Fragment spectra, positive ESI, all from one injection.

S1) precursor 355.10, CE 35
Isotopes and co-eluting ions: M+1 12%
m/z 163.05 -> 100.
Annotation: Composition C16H19O9+; not identified further. A better scan would help confirm this. tR 18.0 min.

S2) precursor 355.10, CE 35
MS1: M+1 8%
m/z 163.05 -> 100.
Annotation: Composition C16H19O9+; not identified further. A better scan would help confirm this. tR 18.1 min.

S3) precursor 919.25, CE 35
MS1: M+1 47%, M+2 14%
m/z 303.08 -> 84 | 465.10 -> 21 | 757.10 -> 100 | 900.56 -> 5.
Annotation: Tentative composition C42H47O23+. tR 18.5 min.

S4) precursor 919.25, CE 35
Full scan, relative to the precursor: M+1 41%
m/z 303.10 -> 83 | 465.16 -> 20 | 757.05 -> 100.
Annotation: Tentative composition C42H47O23+. A better scan would help confirm this. tR 18.6 min.

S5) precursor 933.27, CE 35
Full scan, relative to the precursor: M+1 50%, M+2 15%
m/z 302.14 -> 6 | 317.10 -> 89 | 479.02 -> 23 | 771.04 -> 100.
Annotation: Tentative composition C43H49O23+. A better scan would help confirm this. tR 19.1 min.

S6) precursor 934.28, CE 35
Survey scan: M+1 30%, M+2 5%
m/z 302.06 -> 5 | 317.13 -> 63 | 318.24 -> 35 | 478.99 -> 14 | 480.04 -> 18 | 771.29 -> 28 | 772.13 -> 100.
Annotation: [M]+ of C43H49O23; a weak lead is Petunidin-3-coumaroyl rutinoside-5-glucoside, COc1cc(-c2[o+]c3cc(O)cc(OC4OC(CO)C(O)C(O)C4O)c3cc2OC2OC(COC3OC(C)C(OC(=O)C=Cc4ccc(O)cc4)C(O)C3O)C(O)C(O)C2O)cc(O)c1O or something close to it. What was isolated is the M+1 isotope of that ion. tR 19.1 min.

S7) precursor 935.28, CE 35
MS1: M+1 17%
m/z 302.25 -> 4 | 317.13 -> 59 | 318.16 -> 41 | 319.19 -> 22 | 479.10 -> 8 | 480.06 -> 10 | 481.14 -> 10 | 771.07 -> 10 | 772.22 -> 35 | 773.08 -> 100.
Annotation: Tentative composition C43H49O23+. What was isolated is the M+2 isotope of that ion. tR 19.1 min.

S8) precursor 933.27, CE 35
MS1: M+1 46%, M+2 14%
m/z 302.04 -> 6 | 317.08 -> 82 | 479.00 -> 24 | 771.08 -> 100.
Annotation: Tentative composition C43H49O23+. A better scan would help confirm this. tR 19.1 min.

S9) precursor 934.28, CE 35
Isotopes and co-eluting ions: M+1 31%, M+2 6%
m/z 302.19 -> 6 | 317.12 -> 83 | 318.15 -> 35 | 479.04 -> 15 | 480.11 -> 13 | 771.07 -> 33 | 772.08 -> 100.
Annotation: Tentative composition C43H49O23+. What was isolated is the M+1 isotope of that ion. tR 19.1 min.

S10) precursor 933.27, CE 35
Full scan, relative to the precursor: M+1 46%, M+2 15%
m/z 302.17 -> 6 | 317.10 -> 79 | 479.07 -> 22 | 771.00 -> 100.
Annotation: Tentative composition C43H49O23+. A better scan would help confirm this. tR 19.2 min.

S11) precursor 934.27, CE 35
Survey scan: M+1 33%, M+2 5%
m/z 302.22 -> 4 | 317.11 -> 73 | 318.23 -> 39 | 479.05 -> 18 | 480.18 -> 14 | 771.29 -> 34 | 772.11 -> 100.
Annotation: [M]+ of C43H49O23; a weak lead is Petunidin-3-coumaroyl rutinoside-5-glucoside, COc1cc(-c2[o+]c3cc(O)cc(OC4OC(CO)C(O)C(O)C4O)c3cc2OC2OC(COC3OC(C)C(OC(=O)C=Cc4ccc(O)cc4)C(O)C3O)C(O)C(O)C2O)cc(O)c1O or something close to it. What was isolated is the M+1 isotope of that ion. tR 19.2 min.

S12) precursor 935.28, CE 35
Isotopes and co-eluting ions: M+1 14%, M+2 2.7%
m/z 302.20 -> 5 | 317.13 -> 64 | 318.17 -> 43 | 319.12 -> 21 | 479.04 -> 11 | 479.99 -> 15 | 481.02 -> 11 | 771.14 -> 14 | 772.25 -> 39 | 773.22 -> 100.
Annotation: [M]+ of C43H49O23; a weak lead is Petunidin-3-coumaroyl rutinoside-5-glucoside, COc1cc(-c2[o+]c3cc(O)cc(OC4OC(CO)C(O)C(O)C4O)c3cc2OC2OC(COC3OC(C)C(OC(=O)C=Cc4ccc(O)cc4)C(O)C3O)C(O)C(O)C2O)cc(O)c1O or something close to it. What was isolated is the M+2 isotope of that ion. tR 19.2 min.

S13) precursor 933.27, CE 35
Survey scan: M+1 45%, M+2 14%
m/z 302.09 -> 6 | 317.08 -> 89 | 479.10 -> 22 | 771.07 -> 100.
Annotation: Tentative composition C43H49O23+. A better scan would help confirm this. tR 19.2 min.

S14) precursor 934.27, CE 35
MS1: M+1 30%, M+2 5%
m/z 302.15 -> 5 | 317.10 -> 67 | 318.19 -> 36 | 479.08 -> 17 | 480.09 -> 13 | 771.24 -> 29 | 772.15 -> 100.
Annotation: [M]+ of C43H49O23; a weak lead is Petunidin-3-coumaroyl rutinoside-5-glucoside, COc1cc(-c2[o+]c3cc(O)cc(OC4OC(CO)C(O)C(O)C4O)c3cc2OC2OC(COC3OC(C)C(OC(=O)C=Cc4ccc(O)cc4)C(O)C3O)C(O)C(O)C2O)cc(O)c1O or something close to it. What was isolated is the M+1 isotope of that ion. tR 19.2 min.

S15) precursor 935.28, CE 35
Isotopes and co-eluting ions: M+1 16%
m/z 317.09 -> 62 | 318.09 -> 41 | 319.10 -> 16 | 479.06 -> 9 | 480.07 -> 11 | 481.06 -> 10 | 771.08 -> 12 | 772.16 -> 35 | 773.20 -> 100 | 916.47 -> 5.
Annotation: [M]+ of C43H49O23; a weak lead is Petunidin-3-coumaroyl rutinoside-5-glucoside, COc1cc(-c2[o+]c3cc(O)cc(OC4OC(CO)C(O)C(O)C4O)c3cc2OC2OC(COC3OC(C)C(OC(=O)C=Cc4ccc(O)cc4)C(O)C3O)C(O)C(O)C2O)cc(O)c1O or something close to it. What was isolated is the M+2 isotope of that ion. tR 19.2 min.

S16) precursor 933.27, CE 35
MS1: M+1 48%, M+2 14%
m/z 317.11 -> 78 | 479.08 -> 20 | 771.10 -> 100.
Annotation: Tentative composition C43H49O23+. A better scan would help confirm this. tR 19.3 min.

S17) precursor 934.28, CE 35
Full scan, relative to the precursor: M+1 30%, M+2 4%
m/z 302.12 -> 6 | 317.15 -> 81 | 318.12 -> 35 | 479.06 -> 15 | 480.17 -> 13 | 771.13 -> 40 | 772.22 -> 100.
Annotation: [M]+ of C43H49O23; a weak lead is Petunidin-3-coumaroyl rutinoside-5-glucoside, COc1cc(-c2[o+]c3cc(O)cc(OC4OC(CO)C(O)C(O)C4O)c3cc2OC2OC(COC3OC(C)C(OC(=O)C=Cc4ccc(O)cc4)C(O)C3O)C(O)C(O)C2O)cc(O)c1O or something close to it. What was isolated is the M+1 isotope of that ion. tR 19.3 min.

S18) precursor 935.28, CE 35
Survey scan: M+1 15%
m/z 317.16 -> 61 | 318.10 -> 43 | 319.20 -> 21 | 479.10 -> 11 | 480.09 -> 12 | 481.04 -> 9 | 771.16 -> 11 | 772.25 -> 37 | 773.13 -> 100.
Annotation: [M]+ of C43H49O23; a weak lead is Petunidin-3-coumaroyl rutinoside-5-glucoside, COc1cc(-c2[o+]c3cc(O)cc(OC4OC(CO)C(O)C(O)C4O)c3cc2OC2OC(COC3OC(C)C(OC(=O)C=Cc4ccc(O)cc4)C(O)C3O)C(O)C(O)C2O)cc(O)c1O or something close to it. What was isolated is the M+2 isotope of that ion. tR 19.3 min.

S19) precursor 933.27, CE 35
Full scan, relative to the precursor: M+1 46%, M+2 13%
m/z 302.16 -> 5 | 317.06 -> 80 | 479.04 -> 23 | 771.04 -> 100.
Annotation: Tentative composition C43H49O23+. A better scan would help confirm this. tR 19.3 min.

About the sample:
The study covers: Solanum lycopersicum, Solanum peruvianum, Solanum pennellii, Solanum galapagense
Acquired on: LTQ-FT (Thermo Fisher Scientific)
This injection: cultivar: LA0372; organism: Solanum peruvianum; tissue: fruit
Dataset: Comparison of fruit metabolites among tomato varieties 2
